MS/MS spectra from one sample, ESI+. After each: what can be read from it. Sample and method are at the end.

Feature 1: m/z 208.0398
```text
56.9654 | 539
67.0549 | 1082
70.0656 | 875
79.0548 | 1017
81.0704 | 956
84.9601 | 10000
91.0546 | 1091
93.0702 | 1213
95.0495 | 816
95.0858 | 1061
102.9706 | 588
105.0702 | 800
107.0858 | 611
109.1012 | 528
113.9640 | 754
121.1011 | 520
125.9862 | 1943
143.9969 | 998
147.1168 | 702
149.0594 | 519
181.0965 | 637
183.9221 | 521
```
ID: Likely inorganic or metal-containing ion. A better scan would help confirm this. (p = 0.78). Observed at 388 s.

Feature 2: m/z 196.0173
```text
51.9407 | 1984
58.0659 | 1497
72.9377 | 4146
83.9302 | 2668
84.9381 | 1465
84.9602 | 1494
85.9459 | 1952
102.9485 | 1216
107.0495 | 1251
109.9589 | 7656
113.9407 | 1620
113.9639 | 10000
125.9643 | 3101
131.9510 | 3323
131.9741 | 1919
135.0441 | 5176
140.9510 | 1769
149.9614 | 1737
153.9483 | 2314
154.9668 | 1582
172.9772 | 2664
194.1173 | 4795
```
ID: Likely inorganic or metal-containing ion. (p = 0.80). Observed at 385 s.

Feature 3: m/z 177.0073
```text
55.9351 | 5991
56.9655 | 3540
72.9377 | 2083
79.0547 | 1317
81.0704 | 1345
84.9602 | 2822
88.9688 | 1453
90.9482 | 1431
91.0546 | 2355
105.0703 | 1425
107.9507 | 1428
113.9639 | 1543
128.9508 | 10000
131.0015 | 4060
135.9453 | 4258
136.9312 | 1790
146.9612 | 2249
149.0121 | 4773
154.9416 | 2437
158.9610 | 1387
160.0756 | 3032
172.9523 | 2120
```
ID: Reads as iron adduct ion (FeC2H9N4O2+). (p = 0.94). Observed at 395 s.

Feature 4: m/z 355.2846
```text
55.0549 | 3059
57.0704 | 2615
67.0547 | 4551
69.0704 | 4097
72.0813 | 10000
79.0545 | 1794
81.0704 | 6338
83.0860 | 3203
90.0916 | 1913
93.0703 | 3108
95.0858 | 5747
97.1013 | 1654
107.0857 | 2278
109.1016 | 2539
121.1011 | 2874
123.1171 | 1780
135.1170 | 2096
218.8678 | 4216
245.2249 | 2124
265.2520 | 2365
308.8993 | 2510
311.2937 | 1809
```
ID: Low-mass fragments fit 135.1170 C10H15+, 123.1171 C9H15+, 121.1011 C9H13+, 109.1016 C8H13+, 107.0857 C8H11+, 97.1013 C7H13+, 95.0858 C7H11+, 93.0703 C7H9+, 90.0916 C4H12NO+, 83.0860 C6H11+, 81.0704 C6H9+, 79.0545 C6H7+, 72.0813 C4H10N+, 69.0704 C5H9+, 67.0547 C5H7+, 57.0704 C4H9+, 55.0549 C4H7+. Observed at 389 s.

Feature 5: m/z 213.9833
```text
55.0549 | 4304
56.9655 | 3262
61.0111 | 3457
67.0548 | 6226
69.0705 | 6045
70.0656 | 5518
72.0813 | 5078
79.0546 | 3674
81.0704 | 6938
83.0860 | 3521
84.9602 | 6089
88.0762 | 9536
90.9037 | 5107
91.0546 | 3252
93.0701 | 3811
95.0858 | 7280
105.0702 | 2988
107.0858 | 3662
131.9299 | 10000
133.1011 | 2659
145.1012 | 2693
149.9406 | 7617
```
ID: Likely inorganic or metal-containing ion. A better scan would help confirm this. (p = 0.78). Observed at 390 s.

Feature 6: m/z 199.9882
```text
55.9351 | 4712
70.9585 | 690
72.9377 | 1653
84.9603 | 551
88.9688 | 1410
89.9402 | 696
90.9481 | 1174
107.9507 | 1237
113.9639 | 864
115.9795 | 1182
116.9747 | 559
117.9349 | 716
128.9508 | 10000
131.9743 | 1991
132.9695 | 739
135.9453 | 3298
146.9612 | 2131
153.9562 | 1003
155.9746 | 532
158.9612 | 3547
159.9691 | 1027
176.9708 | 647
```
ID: Likely inorganic or metal-containing ion. (p = 0.80). Observed at 386 s.

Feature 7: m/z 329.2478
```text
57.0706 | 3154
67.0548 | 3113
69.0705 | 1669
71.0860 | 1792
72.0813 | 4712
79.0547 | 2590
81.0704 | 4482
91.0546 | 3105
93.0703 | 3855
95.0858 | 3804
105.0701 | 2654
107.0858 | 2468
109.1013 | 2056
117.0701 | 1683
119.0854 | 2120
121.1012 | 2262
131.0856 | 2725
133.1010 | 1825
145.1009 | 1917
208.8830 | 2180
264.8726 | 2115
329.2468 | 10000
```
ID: Ion formula C22H33O2+; adduct and structure open. (p = 1.00). Observed at 391 s.
Annotated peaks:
  57.0706 = C4H9+
  67.0548 = C5H7+
  69.0705 = C5H9+
  71.0860 = C5H11+
  79.0547 = C6H7+
  81.0704 = C6H9+
  91.0546 = C7H7+
  93.0703 = C7H9+
  95.0858 = C7H11+
  105.0701 = C8H9+
  107.0858 = C8H11+
  109.1013 = C8H13+
  117.0701 = C9H9+
  119.0854 = C9H11+
  121.1012 = C9H13+
  131.0856 = C10H11+
  133.1010 = C10H13+
  145.1009 = C11H13+
  329.2468 = C22H33O2+ (precursor)

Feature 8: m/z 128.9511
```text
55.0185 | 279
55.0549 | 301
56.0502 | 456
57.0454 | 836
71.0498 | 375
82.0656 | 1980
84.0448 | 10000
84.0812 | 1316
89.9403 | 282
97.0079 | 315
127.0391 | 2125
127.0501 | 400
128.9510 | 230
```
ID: Not annotated. Observed at 396 s.

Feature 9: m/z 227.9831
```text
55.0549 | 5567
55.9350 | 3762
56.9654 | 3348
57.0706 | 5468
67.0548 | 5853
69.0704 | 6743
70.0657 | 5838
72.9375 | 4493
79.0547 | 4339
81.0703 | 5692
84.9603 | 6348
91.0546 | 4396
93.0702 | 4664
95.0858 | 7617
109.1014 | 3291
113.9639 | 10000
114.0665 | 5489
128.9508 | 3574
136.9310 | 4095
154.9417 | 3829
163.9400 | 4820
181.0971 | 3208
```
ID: Reads as iron adduct ion (FeC6H8N2O4+). A better scan would help confirm this. (p = 0.80). Observed at 395 s.

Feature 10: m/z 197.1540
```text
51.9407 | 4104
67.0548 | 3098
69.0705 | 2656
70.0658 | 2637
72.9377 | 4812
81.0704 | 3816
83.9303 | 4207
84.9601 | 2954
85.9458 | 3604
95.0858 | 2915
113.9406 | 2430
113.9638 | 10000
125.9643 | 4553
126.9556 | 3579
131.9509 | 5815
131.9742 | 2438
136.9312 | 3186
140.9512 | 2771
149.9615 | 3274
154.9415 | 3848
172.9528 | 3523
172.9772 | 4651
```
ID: Low-mass fragments fit 95.0858 C7H11+, 81.0704 C6H9+, 69.0705 C5H9+, 67.0548 C5H7+. Observed at 392 s.

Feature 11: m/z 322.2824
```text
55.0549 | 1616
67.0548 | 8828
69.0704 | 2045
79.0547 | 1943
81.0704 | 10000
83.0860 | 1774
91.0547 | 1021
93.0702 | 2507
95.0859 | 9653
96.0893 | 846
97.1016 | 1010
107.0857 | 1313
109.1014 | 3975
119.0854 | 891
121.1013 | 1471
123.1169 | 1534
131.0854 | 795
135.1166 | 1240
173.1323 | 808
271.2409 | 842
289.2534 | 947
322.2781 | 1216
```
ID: Low-mass fragments fit 121.1013 C9H13+, 119.0854 C9H11+, 109.1014 C8H13+, 107.0857 C8H11+, 97.1016 C7H13+, 95.0859 C7H11+, 93.0702 C7H9+, 91.0547 C7H7+, 83.0860 C6H11+, 81.0704 C6H9+, 79.0547 C6H7+, 69.0704 C5H9+, 67.0548 C5H7+, 55.0549 C4H7+. Observed at 395 s.

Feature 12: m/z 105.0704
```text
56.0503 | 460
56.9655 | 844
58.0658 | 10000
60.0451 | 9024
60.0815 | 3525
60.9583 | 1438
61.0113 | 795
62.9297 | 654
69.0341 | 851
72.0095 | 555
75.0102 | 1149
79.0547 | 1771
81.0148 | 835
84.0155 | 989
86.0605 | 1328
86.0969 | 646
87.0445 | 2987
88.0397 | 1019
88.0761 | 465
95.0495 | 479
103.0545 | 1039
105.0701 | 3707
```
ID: Ion formula probably C8H9+. May be an in-source fragment. Some main peaks are unassigned, so the spectrum may be mixed. Observed at 388 s.

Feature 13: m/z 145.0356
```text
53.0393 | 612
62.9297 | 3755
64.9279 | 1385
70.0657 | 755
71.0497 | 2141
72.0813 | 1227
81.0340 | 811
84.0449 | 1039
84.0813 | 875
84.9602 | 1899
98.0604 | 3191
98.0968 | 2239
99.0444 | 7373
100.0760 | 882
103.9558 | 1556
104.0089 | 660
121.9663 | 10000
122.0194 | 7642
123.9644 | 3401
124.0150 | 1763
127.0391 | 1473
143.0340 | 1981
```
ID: Likely inorganic or metal-containing ion. A better scan would help confirm this. (p = 0.76). Observed at 390 s.

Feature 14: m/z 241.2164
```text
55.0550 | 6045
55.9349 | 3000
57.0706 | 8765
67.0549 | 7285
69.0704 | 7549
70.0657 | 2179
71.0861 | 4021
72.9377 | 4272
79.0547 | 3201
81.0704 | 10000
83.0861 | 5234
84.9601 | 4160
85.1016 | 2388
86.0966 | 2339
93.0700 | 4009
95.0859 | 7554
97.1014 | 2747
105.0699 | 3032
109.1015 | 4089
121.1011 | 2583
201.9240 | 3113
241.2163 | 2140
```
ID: Low-mass fragments fit 109.1015 C8H13+, 97.1014 C7H13+, 95.0859 C7H11+, 85.1016 C6H13+, 83.0861 C6H11+, 81.0704 C6H9+, 71.0861 C5H11+, 69.0704 C5H9+, 67.0549 C5H7+, 57.0706 C4H9+, 55.0550 C4H7+. Observed at 393 s.

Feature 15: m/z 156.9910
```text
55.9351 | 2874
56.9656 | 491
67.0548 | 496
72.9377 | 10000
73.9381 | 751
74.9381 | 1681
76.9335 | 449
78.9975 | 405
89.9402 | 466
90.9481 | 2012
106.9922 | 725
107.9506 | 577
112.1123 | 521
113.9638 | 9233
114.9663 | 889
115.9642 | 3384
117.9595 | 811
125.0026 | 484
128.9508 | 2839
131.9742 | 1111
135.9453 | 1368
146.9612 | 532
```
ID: Likely inorganic or metal-containing ion. (p = 0.80). Observed at 391 s.

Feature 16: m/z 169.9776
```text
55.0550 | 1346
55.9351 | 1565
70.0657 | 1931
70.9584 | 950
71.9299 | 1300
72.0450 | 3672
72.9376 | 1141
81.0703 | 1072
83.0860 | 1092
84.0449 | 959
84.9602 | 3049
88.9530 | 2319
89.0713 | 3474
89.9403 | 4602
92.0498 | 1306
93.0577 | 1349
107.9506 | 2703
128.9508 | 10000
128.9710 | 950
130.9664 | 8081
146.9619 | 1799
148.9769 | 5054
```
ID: Likely inorganic or metal-containing ion. (p = 0.80). Observed at 391 s.

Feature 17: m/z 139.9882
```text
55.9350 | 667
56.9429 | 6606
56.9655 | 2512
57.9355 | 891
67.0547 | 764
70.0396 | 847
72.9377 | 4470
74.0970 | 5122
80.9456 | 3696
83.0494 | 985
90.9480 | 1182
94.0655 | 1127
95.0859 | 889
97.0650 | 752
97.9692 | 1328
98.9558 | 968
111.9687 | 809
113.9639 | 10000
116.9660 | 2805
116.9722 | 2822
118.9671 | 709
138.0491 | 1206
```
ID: Likely inorganic or metal-containing ion. (p = 0.80). Observed at 393 s.

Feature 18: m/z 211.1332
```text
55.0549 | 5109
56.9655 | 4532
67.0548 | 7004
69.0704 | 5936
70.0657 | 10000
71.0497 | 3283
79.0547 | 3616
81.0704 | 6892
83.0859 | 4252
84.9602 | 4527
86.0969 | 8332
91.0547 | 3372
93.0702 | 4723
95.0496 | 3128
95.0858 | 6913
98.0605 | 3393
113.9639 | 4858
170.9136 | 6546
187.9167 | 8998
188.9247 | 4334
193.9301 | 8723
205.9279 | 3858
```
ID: Low-mass fragments fit 95.0858 C7H11+, 95.0496 C6H7O+, 93.0702 C7H9+, 91.0547 C7H7+, 86.0969 C5H12N+, 83.0859 C6H11+, 81.0704 C6H9+, 79.0547 C6H7+, 71.0497 C4H7O+, 69.0704 C5H9+, 67.0548 C5H7+, 55.0549 C4H7+. Often a marker: 91.0547 (benzyl or tropylium), 86.0969 (leucine or isoleucine immonium); isomers are possible. Observed at 388 s.

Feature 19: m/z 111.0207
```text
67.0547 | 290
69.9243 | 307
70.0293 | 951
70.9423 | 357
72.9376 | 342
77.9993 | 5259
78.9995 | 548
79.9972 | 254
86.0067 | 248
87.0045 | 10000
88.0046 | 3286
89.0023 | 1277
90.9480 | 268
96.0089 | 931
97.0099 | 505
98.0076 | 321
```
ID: Low-mass fragments fit 96.0089 C4H2NO2+. Observed at 387 s.

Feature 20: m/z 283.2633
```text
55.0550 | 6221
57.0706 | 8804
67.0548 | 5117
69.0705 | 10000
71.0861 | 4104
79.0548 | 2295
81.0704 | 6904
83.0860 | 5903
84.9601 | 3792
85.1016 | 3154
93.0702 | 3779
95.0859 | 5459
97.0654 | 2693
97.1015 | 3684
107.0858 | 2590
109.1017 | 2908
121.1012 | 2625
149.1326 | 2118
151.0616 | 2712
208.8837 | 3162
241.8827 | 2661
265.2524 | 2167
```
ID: Ion C18H35O2+, likely [M+H]+ of C18H34O2; structure open. Class: Fatty Acyls. (p = 0.84). Observed at 388 s.
Annotated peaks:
  55.0550 = C4H7+
  57.0706 = C4H9+
  67.0548 = C5H7+
  69.0705 = C5H9+
  71.0861 = C5H11+
  79.0548 = C6H7+
  81.0704 = C6H9+
  83.0860 = C6H11+
  85.1016 = C6H13+
  93.0702 = C7H9+
  95.0859 = C7H11+
  97.0654 = C6H9O+
  97.1015 = C7H13+
  107.0858 = C8H11+
  109.1017 = C8H13+
  121.1012 = C9H13+
  149.1326 = C11H17+
  265.2524 = C18H33O+

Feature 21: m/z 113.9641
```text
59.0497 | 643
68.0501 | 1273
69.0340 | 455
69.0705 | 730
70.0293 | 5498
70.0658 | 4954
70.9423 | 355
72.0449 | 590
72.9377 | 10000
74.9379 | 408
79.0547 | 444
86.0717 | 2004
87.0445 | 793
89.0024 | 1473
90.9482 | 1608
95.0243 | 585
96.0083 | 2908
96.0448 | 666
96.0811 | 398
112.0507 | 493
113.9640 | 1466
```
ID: Unassigned. Observed at 392 s.

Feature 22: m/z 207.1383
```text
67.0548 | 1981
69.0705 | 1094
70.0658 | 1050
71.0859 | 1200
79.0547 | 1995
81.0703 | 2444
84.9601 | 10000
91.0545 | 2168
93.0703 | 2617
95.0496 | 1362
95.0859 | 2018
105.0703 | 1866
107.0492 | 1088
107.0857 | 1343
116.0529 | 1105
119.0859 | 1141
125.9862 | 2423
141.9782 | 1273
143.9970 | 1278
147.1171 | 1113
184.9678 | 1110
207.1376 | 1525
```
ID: Losses from the precursor: C2H4O2 to 147.1171. Low-mass fragments fit 147.1171 C11H15+, 119.0859 C9H11+, 107.0857 C8H11+, 105.0703 C8H9+, 95.0859 C7H11+, 95.0496 C6H7O+, 93.0703 C7H9+, 91.0545 C7H7+, 81.0703 C6H9+, 79.0547 C6H7+, 71.0859 C5H11+, 70.0658 C4H8N+, 69.0705 C5H9+, 67.0548 C5H7+. Often a marker: 91.0545 (benzyl or tropylium); isomers are possible. Observed at 394 s.

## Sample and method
Species: Mus musculus
Mass spectrometer: Q Exactive Plus
Preparation in this study: Tissue homogenized in water, extracted with 50% methanol then 3:1 dichloromethane-methanol; C8 reverse-phase LC, Q Exactive Plus, positive mode data-dependent MS2.
Intestine segment position: B
Time: 10 days of treatment
Health: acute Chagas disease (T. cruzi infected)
Material: large intestine tissue
Treatment: carnitine
Project: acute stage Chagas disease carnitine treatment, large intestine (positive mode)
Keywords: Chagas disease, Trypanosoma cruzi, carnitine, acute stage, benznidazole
